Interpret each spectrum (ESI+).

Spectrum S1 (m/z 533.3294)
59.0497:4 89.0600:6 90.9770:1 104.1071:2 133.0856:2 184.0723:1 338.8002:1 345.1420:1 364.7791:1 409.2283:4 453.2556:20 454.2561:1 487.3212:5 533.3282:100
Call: Ion formula probably C23H45N6O8+. The call may need more than this one scan. tR 27.3 min.

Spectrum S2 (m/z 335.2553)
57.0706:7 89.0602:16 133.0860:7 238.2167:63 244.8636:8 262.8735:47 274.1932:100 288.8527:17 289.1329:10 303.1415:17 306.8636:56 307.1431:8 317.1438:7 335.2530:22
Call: Ion formula probably C19H36NaO3+. This ion alone may not settle the call. Some main peaks are unassigned, so the spectrum may be mixed. tR 27.3 min.

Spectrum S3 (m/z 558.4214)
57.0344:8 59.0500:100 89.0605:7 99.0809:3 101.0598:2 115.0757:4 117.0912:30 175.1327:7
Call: Tentatively PPG (9), CC(O)COC(C)COC(C)COC(C)COC(C)COC(C)COC(C)COC(C)COC(C)CO (C27H56O10, [M+NH4]+). Estimated probability 0.58. tR 27.4 min.
Annotated peaks: m/z 57.0344 C3H5O+ | m/z 59.0500 C3H7O+ | m/z 89.0605 C4H9O2+ | m/z 115.0757 C6H11O2+ | m/z 117.0912 C6H13O2+ | m/z 175.1327 C9H19O3+
Structure candidates for C27H56O10 [M+NH4]+, most likely first: PPG (9), CC(O)COC(C)COC(C)COC(C)COC(C)COC(C)COC(C)COC(C)COC(C)CO: 0.58 | other: 0.42

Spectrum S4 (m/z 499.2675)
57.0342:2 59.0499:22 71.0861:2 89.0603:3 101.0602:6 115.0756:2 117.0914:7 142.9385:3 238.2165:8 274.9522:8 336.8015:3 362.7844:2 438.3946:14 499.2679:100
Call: By mass alone: 117.0914 C6H13O2+, 115.0756 C6H11O2+, 101.0602 C5H9O2+, 89.0603 C4H9O2+, 71.0861 C5H11+, 57.0342 C3H5O+. tR 27.5 min.

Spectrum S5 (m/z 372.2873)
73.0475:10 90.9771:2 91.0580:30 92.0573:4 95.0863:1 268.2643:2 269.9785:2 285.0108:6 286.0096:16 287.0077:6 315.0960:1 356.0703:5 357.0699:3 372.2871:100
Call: The ion is C22H39NNaO2+. This ion alone may not settle the call. tR 27.5 min.

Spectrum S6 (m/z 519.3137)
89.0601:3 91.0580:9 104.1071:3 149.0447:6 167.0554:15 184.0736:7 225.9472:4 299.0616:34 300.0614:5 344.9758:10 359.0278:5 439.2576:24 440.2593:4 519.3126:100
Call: Likely siloxane background ion. A better scan would help confirm this. Estimated probability 0.93. tR 27.5 min.

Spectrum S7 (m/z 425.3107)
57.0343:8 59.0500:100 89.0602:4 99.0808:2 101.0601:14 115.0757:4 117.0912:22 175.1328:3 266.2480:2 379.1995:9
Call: [M+H]+ of C21H44O8, probably PPG (7), CC(O)COC(C)COC(C)COC(C)COC(C)COC(C)COC(C)CO. Class: Organooxygen compounds. Estimated probability 0.71. tR 27.5 min.
Annotated peaks: m/z 57.0343 C3H5O+ | m/z 59.0500 C3H7O+ | m/z 101.0601 C5H9O2+ | m/z 117.0912 C6H13O2+
Structure candidates for C21H44O8 [M+H]+, most likely first: PPG (7), CC(O)COC(C)COC(C)COC(C)COC(C)COC(C)COC(C)CO: 0.71 | other: 0.29

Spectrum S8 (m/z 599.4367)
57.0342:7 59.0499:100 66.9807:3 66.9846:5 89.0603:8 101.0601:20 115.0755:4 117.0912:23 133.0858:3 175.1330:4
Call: Tentatively CC(O)COC(C)COC(C)COC(C)COC(C)COCC(C)OCC(C)OCC(C)OCC(C)OCC(C)O or a related isomer (C30H62O11, [M+H]+). Class: Organooxygen compounds. Estimated probability 0.52. tR 27.5 min.
Annotated peaks: m/z 57.0342 C3H5O+ | m/z 59.0499 C3H7O+ | m/z 89.0603 C4H9O2+ | m/z 101.0601 C5H9O2+ | m/z 115.0755 C6H11O2+ | m/z 117.0912 C6H13O2+ | m/z 175.1330 C9H19O3+
Structure candidates for C30H62O11 [M+H]+, most likely first: PPG (10), CC(O)COC(C)COC(C)COC(C)COC(C)COC(C)COC(C)COC(C)COC(C)COC(C)CO: 0.30 | CC(O)COC(C)COC(C)COC(C)COC(C)COCC(C)OCC(C)OCC(C)OCC(C)OCC(C)O: 0.13 | other: 0.57

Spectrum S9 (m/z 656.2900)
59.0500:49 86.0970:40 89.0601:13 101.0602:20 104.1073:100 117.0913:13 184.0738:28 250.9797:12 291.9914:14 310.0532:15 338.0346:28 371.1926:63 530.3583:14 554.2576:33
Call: By mass alone: 117.0913 C6H13O2+, 104.1073 C5H14NO+, 101.0602 C5H9O2+, 89.0601 C4H9O2+, 86.0970 C5H12N+. Commonly read as 104.1073 (choline), though other structures fit. tR 27.5 min.

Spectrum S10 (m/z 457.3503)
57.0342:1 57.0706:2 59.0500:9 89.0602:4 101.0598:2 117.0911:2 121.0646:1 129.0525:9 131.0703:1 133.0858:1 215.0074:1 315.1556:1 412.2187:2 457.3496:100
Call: By mass alone: 131.0703 C6H11O3+, 117.0911 C6H13O2+, 101.0598 C5H9O2+, 89.0602 C4H9O2+. Commonly read as 89.0602 (polyethylene glycol unit), though other structures fit. tR 27.6 min.

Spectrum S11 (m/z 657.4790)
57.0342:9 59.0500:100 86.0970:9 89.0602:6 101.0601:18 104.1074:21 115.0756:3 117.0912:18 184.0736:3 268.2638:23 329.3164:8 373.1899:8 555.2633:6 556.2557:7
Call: [M+H]+ of C33H68O12, probably PPG (11), CC(O)COC(C)COC(C)COC(C)COC(C)COC(C)COC(C)COC(C)COC(C)COC(C)COC(C)CO. Class: Organooxygen compounds. Estimated probability 0.88. tR 27.7 min.
Annotated peaks: m/z 57.0342 C3H5O+ | m/z 59.0500 C3H7O+ | m/z 89.0602 C4H9O2+ | m/z 101.0601 C5H9O2+ | m/z 117.0912 C6H13O2+
Structure candidates for C33H68O12 [M+H]+, most likely first: PPG (11), CC(O)COC(C)COC(C)COC(C)COC(C)COC(C)COC(C)COC(C)COC(C)COC(C)COC(C)CO: 0.88 | other: 0.12

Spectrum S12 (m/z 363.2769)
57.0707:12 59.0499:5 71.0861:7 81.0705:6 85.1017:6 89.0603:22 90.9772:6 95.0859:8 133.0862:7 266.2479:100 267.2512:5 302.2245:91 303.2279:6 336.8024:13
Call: By mass alone: 133.0862 C6H13O3+, 95.0859 C7H11+, 89.0603 C4H9O2+, 85.1017 C6H13+, 81.0705 C6H9+, 71.0861 C5H11+. Commonly read as 89.0603 (polyethylene glycol unit), though other structures fit. tR 27.7 min.

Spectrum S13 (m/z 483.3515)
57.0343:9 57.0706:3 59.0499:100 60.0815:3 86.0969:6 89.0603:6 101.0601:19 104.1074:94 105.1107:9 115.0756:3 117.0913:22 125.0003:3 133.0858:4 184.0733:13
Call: Tentatively CC(O)COC(C)COC(C)COC(C)COCC(C)OCC(C)OCC(C)OCC(C)O or a related isomer (C24H50O9, [M+H]+). Class: Organooxygen compounds. Estimated probability 0.50. tR 27.7 min.
Annotated peaks: m/z 57.0343 C3H5O+ | m/z 59.0499 C3H7O+ | m/z 89.0603 C4H9O2+ | m/z 101.0601 C5H9O2+ | m/z 117.0913 C6H13O2+ | m/z 133.0858 C6H13O3+ | m/z 184.0733 C9H12O4+•
Structure candidates for C24H50O9 [M+H]+, most likely first: PPG (8), CC(O)COC(C)COC(C)COC(C)COC(C)COC(C)COC(C)COC(C)CO: 0.30 | CC(O)COC(C)COC(C)COC(C)COCC(C)OCC(C)OCC(C)OCC(C)O: 0.09 | other: 0.61

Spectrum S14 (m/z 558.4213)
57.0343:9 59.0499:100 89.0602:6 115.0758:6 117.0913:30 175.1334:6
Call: Tentatively PPG (9), CC(O)COC(C)COC(C)COC(C)COC(C)COC(C)COC(C)COC(C)COC(C)CO (C27H56O10, [M+NH4]+). Class: Organooxygen compounds. Estimated probability 0.58. tR 27.8 min.
Annotated peaks: m/z 57.0343 C3H5O+ | m/z 59.0499 C3H7O+ | m/z 89.0602 C4H9O2+ | m/z 115.0758 C6H11O2+ | m/z 117.0913 C6H13O2+ | m/z 175.1334 C9H19O3+
Structure candidates for C27H56O10 [M+NH4]+, most likely first: PPG (9), CC(O)COC(C)COC(C)COC(C)COC(C)COC(C)COC(C)COC(C)COC(C)CO: 0.58 | other: 0.42

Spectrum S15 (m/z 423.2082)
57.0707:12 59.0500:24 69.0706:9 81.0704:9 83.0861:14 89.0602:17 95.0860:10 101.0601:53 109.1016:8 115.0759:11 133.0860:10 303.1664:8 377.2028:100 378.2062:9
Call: By mass alone: 133.0860 C6H13O3+, 115.0759 C6H11O2+, 109.1016 C8H13+, 101.0601 C5H9O2+, 95.0860 C7H11+, 89.0602 C4H9O2+, 83.0861 C6H11+, 81.0704 C6H9+, 69.0706 C5H9+. Commonly read as 89.0602 (polyethylene glycol unit), though other structures fit. tR 27.8 min.

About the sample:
Organism or sample type: Bathymodiolus gladius
MS platform: Q Exactive
Preparation in this study: Gill tissue extracted for lipids and secondary metabolites; LC-MS/MS on a Q Exactive.
Material: gill tissue
Title: Bathymodiolus comp
Keywords: metabolomics
Repository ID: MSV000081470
